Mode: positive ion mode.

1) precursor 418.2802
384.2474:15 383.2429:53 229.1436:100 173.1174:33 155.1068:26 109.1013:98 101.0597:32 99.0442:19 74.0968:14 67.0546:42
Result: Tentative composition C21H40NO7+. Elutes at 4.5 min.
Annotated peaks: 67.0546 = C5H7+ | 99.0442 = C5H7O2+ | 101.0597 = C5H9O2+ | 109.1013 = C8H13+ | 155.1068 = C9H15O2+ | 173.1174 = C9H17O3+ | 229.1436 = C12H21O4+ | 383.2429 = C21H35O6+ loss of H2O + NH3

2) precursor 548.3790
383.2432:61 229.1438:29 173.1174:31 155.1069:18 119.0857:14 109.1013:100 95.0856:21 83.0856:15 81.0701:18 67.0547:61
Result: Small ions: 173.1174 C9H17O3+, 155.1069 C9H15O2+, 119.0857 C9H11+, 109.1013 C8H13+, 95.0856 C7H11+, 83.0856 C6H11+, 81.0701 C6H9+, 67.0547 C5H7+. Formula candidates: C28H54NO9+ 0.36. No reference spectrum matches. Elutes at 6.3 min.

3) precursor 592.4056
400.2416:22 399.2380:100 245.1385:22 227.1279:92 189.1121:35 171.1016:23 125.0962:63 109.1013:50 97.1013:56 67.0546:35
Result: C30H58NO10+; most likely C30H54O10 as [M+NH4]+. No structure assigned. Estimated probability 0.92. Elutes at 6.3 min.
Annotated peaks: 67.0546 = C5H7+ | 97.1013 = C7H13+ | 109.1013 = C8H13+ | 125.0962 = C8H13O+ | 171.1016 = C9H15O3+ | 189.1121 = C9H17O4+ | 227.1279 = C12H19O4+ | 245.1385 = C12H21O5+

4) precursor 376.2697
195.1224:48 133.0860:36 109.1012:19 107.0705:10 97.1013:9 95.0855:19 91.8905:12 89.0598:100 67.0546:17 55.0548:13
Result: Tentative composition C19H38NO6+. Estimated probability 0.84. Elutes at 6.1 min.
Annotated peaks: 55.0548 = C4H7+ | 67.0546 = C5H7+ | 89.0598 = C4H9O2+ | 95.0855 = C7H11+ | 97.1013 = C7H13+ | 107.0705 = C4H11O3+ | 109.1012 = C8H13+ | 133.0860 = C6H13O3+ | 195.1224 = C8H19O5+

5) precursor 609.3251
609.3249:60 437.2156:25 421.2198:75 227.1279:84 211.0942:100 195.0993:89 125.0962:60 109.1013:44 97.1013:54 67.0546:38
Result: Tentative composition C30H50NaO11+. Elutes at 4.9 min.
Annotated peaks: 67.0546 = C5H7+ | 97.1013 = C7H13+ | 109.1013 = C8H13+ | 125.0962 = C8H13O+ | 195.0993 = C9H16NaO3+ | 211.0942 = C9H16NaO4+ | 227.1279 = C12H19O4+ | 421.2198 = C21H34NaO7+ | 437.2156 = C21H34NaO8+ | 609.3249 = precursor

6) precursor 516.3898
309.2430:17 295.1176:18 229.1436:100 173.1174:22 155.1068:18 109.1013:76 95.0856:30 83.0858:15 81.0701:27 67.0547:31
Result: Tentative composition C28H54NO7+. Elutes at 6.2 min.
Annotated peaks: 67.0547 = C5H7+ | 81.0701 = C6H9+ | 83.0858 = C6H11+ | 95.0856 = C7H11+ | 109.1013 = C8H13+ | 155.1068 = C9H15O2+ | 173.1174 = C9H17O3+ | 229.1436 = C12H21O4+ | 309.2430 = C19H33O3+

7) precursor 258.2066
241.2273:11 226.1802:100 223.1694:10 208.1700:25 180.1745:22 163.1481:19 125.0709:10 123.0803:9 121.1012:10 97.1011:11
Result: C14H28NO3+; most likely C14H27NO3 as [M+H]+. No structure assigned. Estimated probability 0.88. Elutes at 4.3 min.
Annotated peaks: 97.1011 = C7H13+ | 121.1012 = C9H13+ | 123.0803 = C8H11O+ | 163.1481 = C12H19+ loss of C2H9NO3 | 180.1745 = C12H22N+ loss of C2H6O3 | 208.1700 = C13H22NO+ loss of CH6O2 | 223.1694 = C14H23O2+ loss of H2O + NH3 | 226.1802 = C13H24NO2+ loss of CH4O

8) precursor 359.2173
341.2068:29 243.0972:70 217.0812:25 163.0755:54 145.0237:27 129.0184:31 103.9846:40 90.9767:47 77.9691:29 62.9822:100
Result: Mass differences fit H2O to 341.2068. Small ions: 129.0184 C5H5O4+. No confident formula. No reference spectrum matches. Elutes at 5.6 min.

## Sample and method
Organism or sample type: Homo sapiens
MS platform: Q Exactive
Study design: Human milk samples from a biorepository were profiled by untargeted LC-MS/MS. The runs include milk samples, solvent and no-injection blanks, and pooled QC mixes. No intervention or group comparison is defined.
This injection: material: human milk
Tags: Human milk, Breastmilk
Accession: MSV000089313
